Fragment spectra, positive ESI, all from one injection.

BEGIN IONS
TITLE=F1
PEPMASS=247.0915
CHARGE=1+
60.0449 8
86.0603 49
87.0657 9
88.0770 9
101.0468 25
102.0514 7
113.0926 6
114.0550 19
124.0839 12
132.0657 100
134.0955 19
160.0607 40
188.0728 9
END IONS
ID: Ion C9H15N2O6+, likely [M+H]+ of C9H14N2O6; structure open. Confidence 0.72. Elutes at 44.0 min.
Peak formulas, by exact mass: 60.0449 = C2H6NO+ loss of C7H9NO5 | 86.0603 = C4H8NO+ loss of C5H7NO5 | 114.0550 = C5H8NO2+ loss of C4H7NO4 | 132.0657 = C5H10NO3+ loss of C4H5NO3 | 160.0607 = C6H10NO4+ loss of C3H5NO2
Chance of each structure: 17% O=C(O)CN(CO)CCN(CC(=O)O)CC(=O)O as [M+H-H2O]+ | 11% O=C(O)CN(CCN1COC(=O)C1)CC(=O)O as [M+H]+ (in silico) | 4% C=[N+](CCN(CC(=O)O)CC(=O)O)CC(=O)O as [M]+ | 68% none of these

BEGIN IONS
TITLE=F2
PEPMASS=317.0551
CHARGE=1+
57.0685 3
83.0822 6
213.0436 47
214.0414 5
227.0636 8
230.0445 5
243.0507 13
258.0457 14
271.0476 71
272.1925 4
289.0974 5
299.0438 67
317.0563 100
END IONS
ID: Losses from the precursor: H2O to 299.0438. Ranked ion formulas (unconfirmed): C15H10FN2O5+ (score 0.68, explains 63%); C10H13N4O6S+ (score 0.12, explains 65%). The first would be C15H9FN2O5 as [M+H]+. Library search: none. Elutes at 44.2 min.

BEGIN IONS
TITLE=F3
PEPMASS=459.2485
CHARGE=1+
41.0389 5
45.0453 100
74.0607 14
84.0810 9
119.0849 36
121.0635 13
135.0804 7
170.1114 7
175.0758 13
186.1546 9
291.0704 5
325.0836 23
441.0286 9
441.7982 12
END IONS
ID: Fragments with one fitting formula: 135.0804 C9H11O+, 119.0849 C9H11+, 84.0810 C5H10N+, 74.0607 C3H8NO+. Ranked ion formulas (unconfirmed): C25H35N2O6+ (score 0.16, explains 57%). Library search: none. Elutes at 44.1 min.

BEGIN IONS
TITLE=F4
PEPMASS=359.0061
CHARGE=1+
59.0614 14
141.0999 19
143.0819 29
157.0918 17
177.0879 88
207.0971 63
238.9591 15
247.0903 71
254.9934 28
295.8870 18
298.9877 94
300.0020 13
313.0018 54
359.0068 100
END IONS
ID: Losses from the precursor: CH2O2 to 313.0018. No formula scored well. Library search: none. Elutes at 44.3 min.

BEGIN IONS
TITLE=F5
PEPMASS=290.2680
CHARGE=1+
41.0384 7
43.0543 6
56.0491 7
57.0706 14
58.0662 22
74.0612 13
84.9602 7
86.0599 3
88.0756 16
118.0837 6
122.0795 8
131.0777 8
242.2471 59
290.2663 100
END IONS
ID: Fragments with one fitting formula: 88.0756 C4H10NO+, 86.0599 C4H8NO+, 57.0706 C4H9+, 56.0491 C3H6N+, 43.0543 C3H7+, 41.0384 C3H5+. No formula scored well. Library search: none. Elutes at 44.1 min.

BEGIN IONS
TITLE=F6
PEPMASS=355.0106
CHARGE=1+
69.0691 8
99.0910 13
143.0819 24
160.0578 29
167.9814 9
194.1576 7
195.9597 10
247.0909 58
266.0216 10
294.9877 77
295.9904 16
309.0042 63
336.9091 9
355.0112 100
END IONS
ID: Losses from the precursor: CH2O2 to 309.0042. Fragments with one fitting formula: 99.0910 C5H11N2+, 69.0691 C5H9+. No formula scored well. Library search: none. Elutes at 44.3 min.

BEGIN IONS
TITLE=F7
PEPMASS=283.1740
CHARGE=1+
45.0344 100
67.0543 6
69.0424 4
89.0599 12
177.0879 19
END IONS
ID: Tentative composition C12H27O7+. This spectrum alone may not be enough to confirm it. Elutes at 43.8 min.

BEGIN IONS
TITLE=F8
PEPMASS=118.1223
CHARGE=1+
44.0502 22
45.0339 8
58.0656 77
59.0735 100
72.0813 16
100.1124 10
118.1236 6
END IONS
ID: Likely N,N-Diethylethanolamine, CCN(CC)CCO (C6H15NO, [M+H]+). Confidence 0.80. Elutes at 43.9 min.
Peak formulas, by exact mass: 44.0502 = C2H6N+ loss of C4H10O | 45.0339 = C2H5O+ loss of C4H11N | 58.0656 = C3H8N+ loss of C3H8O | 72.0813 = C4H10N+ loss of C2H6O | 100.1124 = C6H14N+ loss of H2O | 118.1236 = precursor
Chance of each structure for C6H15NO [M+H]+: 80% N,N-Diethylethanolamine, CCN(CC)CCO | 20% none of these

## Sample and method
Species: Homo sapiens
Mass spectrometer: 6545 Q-TOF LC/MS
Title: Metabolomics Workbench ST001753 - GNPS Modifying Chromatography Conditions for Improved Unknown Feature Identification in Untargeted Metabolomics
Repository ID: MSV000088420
